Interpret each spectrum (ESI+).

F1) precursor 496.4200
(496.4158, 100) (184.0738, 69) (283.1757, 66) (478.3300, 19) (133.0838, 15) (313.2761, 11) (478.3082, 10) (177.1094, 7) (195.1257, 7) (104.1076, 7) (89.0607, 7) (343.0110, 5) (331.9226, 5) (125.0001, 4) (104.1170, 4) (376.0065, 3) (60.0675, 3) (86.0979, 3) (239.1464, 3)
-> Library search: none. No formula scored well. Low-mass fragments fit 104.1170 C4H14N3+, 104.1076 C5H14NO+, 89.0607 C4H9O2+. Observed at 2.1 min.

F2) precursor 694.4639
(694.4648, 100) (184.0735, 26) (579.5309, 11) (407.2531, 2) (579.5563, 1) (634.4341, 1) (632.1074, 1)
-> Tentative composition C35H69NO10P+. Observed at 2.2 min.
Annotated peaks: 184.0735 = C5H15NO4P+; 407.2531 = C20H40O6P+; 694.4648 = C35H69NO10P+ precursor

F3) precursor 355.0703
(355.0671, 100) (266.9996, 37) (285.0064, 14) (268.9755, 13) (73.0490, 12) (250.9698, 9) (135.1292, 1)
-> Reads as siloxane background ion. Observed at 2.2 min.

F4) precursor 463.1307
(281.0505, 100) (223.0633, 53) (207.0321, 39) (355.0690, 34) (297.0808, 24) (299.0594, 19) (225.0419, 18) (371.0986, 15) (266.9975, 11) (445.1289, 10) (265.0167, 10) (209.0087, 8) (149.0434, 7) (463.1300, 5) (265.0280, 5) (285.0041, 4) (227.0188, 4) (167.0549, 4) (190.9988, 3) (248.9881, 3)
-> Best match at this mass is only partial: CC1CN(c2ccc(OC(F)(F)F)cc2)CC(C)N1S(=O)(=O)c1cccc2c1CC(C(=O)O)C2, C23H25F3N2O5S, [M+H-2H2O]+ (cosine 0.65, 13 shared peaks). No formula scored well. Observed at 2.2 min.

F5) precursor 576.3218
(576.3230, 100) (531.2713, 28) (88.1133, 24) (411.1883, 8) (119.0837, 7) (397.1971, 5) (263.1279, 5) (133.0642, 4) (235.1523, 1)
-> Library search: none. Formula candidates: C26H52NNaO9P+, score 0.32. Low-mass fragments fit 88.1133 C5H14N+. Observed at 2.2 min.

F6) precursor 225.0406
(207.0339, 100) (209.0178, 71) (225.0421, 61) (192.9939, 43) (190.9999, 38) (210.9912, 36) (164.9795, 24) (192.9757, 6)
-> Reads as siloxane background ion. A better scan would help confirm this. Observed at 2.2 min.

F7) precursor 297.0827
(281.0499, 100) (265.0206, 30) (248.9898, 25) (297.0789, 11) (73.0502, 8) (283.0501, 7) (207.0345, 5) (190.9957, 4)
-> Reads as siloxane background ion. Observed at 2.2 min.

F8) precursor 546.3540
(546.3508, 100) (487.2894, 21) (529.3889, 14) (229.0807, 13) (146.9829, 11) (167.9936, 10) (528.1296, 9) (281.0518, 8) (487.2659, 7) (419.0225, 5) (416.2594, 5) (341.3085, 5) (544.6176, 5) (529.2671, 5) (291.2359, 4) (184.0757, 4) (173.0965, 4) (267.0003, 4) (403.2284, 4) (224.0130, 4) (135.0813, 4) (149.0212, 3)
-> The ion is C26H54NNaO7P+. A better scan would help confirm this. Observed at 2.3 min.

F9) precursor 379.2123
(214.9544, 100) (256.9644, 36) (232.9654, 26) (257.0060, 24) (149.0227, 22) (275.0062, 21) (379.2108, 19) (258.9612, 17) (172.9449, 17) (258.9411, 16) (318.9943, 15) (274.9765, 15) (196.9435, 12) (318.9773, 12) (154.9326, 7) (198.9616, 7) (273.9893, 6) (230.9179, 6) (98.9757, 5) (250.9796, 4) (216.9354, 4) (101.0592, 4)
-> Tentative composition C21H31O6+. A better scan would help confirm this. Some main peaks are unassigned, so the spectrum may be mixed. Observed at 2.4 min.

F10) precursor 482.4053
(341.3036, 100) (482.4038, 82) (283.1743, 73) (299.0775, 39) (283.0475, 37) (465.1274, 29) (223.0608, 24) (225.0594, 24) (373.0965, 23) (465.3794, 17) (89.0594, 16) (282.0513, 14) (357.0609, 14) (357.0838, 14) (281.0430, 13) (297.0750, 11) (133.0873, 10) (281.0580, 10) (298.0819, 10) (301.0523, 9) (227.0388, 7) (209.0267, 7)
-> The ion is C25H56NO7+. A better scan would help confirm this. Some main peaks are unassigned, so the spectrum may be mixed. Observed at 2.4 min.

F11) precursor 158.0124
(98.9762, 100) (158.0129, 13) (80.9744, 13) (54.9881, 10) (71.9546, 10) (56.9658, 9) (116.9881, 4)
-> Reads as inorganic or metal-containing ion. Observed at 2.4 min.

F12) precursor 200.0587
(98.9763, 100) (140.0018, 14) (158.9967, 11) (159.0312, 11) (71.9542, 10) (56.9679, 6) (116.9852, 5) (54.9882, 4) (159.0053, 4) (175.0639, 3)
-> Probably not a sample metabolite as such: calcium adduct ion, CaC7H14NO3+. Observed at 2.4 min.

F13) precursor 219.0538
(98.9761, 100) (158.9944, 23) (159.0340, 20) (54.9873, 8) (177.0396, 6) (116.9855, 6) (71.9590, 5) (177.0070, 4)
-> Reads as metal adduct ion. Observed at 2.4 min.

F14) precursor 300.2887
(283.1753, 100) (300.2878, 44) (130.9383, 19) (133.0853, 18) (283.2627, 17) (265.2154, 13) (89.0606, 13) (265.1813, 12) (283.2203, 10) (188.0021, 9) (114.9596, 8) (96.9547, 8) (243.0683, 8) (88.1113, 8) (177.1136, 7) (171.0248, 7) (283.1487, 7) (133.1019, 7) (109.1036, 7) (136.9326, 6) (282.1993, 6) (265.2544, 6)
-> The ion is C18H38NO2+. Some main peaks are unassigned, so the spectrum may be mixed. Observed at 2.6 min.

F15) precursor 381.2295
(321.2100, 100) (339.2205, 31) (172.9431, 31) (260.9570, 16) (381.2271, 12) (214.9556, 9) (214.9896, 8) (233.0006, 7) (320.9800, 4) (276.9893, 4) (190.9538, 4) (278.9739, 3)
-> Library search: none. No formula scored well. Mass differences fit C2H2O to 339.2205, C2H4O2 to 321.2100. Observed at 2.6 min.

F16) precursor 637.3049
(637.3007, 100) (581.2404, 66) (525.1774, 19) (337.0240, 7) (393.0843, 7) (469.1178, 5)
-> Tentative composition C33H51O8P2+. Another ion of the same compound would help confirm this. Observed at 2.7 min.
Annotated peaks: 393.0843 = C15H23O8P2+; 469.1178 = C21H27O8P2+; 525.1774 = C25H35O8P2+; 581.2404 = C29H43O8P2+; 637.3007 = C33H51O8P2+ precursor

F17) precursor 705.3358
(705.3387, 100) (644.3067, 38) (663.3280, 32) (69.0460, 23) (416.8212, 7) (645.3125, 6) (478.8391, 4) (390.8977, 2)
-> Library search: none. No formula scored well. Mass differences fit C2H2O to 663.3280. Low-mass fragments fit 69.0460 C3H5N2+. Observed at 2.7 min.

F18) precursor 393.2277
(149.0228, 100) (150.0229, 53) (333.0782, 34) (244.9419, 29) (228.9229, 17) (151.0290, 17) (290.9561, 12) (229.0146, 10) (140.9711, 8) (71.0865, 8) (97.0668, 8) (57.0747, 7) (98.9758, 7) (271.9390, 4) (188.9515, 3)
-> The ion is C22H33O6+. A better scan would help confirm this. Observed at 2.9 min.

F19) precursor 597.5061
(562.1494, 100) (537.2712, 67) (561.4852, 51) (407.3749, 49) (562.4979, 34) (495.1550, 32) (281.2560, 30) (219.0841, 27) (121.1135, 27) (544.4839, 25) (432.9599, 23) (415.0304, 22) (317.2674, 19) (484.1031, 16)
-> Tentative composition C36H69O6+. Observed at 2.9 min.

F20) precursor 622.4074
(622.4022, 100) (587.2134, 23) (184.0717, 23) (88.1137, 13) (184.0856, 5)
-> Tentative composition C31H61NO9P+. Observed at 3.0 min.

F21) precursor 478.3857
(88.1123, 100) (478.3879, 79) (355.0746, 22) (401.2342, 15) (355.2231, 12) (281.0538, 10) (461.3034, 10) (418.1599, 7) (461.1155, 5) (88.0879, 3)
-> The ion is C29H52NO4+. A better scan would help confirm this. Observed at 3.0 min.
Annotated peaks: 88.1123 = C5H14N+; 478.3879 = C29H52NO4+ precursor

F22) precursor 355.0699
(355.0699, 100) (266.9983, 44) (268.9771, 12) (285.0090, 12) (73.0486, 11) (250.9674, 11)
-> Reads as siloxane background ion. Observed at 3.1 min.

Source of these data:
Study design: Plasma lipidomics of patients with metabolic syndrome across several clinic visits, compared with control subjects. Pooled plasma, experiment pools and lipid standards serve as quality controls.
Run type: pooled QC
Data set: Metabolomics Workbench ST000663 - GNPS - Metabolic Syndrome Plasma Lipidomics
